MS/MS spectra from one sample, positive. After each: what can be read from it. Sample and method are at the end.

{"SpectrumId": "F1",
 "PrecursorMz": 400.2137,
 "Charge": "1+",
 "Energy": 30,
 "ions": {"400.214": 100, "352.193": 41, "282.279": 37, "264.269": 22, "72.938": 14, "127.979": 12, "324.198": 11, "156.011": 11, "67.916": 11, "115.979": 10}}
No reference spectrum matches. No confident formula. Eluted at 12.7 min.

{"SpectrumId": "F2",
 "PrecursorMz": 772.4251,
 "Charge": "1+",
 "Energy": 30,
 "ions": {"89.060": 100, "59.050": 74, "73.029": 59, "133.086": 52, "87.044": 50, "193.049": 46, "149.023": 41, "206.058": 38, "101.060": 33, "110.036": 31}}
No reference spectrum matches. No confident formula. Low-mass fragments fit 101.060 C5H9O2+, 89.060 C4H9O2+, 87.044 C4H7O2+, 73.029 C3H5O2+, 59.050 C3H7O+. Often a marker: 89.060 (polyethylene glycol unit); isomers are possible. The spectrum may be mixed. Eluted at 12.7 min.

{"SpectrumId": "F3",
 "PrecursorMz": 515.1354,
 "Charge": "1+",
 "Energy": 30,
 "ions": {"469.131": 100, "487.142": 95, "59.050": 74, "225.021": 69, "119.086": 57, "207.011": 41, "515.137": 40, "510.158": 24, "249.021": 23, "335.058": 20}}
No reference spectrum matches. Tentative formulas, best first: C18H31N2O11S2+ (92% of fragment height). Neutral losses: CO to 487.142, CH2O2 to 469.131. Low-mass fragments fit 119.086 C9H11+, 59.050 C3H7O+. Eluted at 12.7 min.

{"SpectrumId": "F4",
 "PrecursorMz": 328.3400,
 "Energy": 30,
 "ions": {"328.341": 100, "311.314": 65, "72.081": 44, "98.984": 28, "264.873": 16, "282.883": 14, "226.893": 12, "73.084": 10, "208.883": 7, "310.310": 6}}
The ion is C20H43N2O+. The selected precursor is its M+1 isotope peak. Eluted at 12.9 min.

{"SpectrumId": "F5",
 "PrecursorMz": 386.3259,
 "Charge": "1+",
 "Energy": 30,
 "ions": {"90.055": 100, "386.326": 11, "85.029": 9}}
Tentative composition C22H44NO4+. Likely class: Carboxylic acids and derivatives. Eluted at 12.9 min.

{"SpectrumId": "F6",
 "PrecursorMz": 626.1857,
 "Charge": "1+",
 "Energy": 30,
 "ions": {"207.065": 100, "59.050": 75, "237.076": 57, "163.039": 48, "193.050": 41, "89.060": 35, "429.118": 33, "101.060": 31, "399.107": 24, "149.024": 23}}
Fragments: 237.076 C12H13O5+, 207.065 C11H11O4+, 59.050 C3H7O+. Ion C31H32NO13+, likely [M+NH4]+ of C31H28O13; structure open. Eluted at 13.0 min.
Chance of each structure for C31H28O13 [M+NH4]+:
  0.15 COC(=O)c1ccc(C(=O)OCCOC(=O)c2ccc(C(=O)OCCOC(=O)c3ccc(C(=O)OCCO)cc3)cc2)cc1 (in silico)
  0.85 other

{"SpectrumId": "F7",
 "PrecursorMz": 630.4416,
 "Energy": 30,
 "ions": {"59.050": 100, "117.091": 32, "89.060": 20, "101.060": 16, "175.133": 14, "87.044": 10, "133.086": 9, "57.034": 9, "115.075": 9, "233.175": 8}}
Main product ions: 117.091 C6H13O2+, 59.050 C3H7O+. Ion C30H64NO12+, likely [M+NH4]+ of C30H60O12; structure open. Eluted at 13.2 min.

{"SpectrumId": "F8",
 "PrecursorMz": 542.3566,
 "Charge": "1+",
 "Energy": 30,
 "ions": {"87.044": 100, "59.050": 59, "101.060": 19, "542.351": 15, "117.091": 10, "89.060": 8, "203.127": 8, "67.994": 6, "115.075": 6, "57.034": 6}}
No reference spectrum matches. No confident formula. Low-mass fragments fit 117.091 C6H13O2+, 115.075 C6H11O2+, 101.060 C5H9O2+, 89.060 C4H9O2+, 87.044 C4H7O2+, 59.050 C3H7O+, 57.034 C3H5O+. Eluted at 13.2 min.

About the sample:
Acquired on: Thermo Scientific Q Exactive Plus
